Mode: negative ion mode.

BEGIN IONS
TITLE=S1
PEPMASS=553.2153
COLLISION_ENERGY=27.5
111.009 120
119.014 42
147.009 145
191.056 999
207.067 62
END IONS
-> Tentative formulas, best first: C23H37O15- 0.63. Assuming C23H37O15-: peaks explained: 207.067 C11H11O4-, 191.056 C7H11O6-, 111.009 C5H3O3-.

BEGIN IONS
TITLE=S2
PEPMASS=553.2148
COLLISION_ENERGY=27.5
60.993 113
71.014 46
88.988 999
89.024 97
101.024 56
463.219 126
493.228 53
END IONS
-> Tentative formulas, best first: C23H37O15- 0.83. Assuming C23H37O15-: peaks explained: 463.219 C21H35O11-, 101.024 C4H5O3-, 89.024 C3H5O3-, 88.988 C2HO4-, 71.014 C3H3O2-, 60.993 CHO3-.

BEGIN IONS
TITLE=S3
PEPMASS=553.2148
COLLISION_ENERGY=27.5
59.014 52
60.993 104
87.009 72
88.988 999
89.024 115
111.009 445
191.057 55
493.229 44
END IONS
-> Tentative formulas, best first: C23H37O15- 0.86. Assuming C23H37O15-: peaks explained: 191.057 C7H11O6-, 111.009 C5H3O3-, 89.024 C3H5O3-, 88.988 C2HO4-, 87.009 C3H3O3-, 60.993 CHO3-, 59.014 C2H3O2-.

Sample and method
Source given for the study: Coptis chinensis
Mass spectrometer: Q Exactive
Dataset: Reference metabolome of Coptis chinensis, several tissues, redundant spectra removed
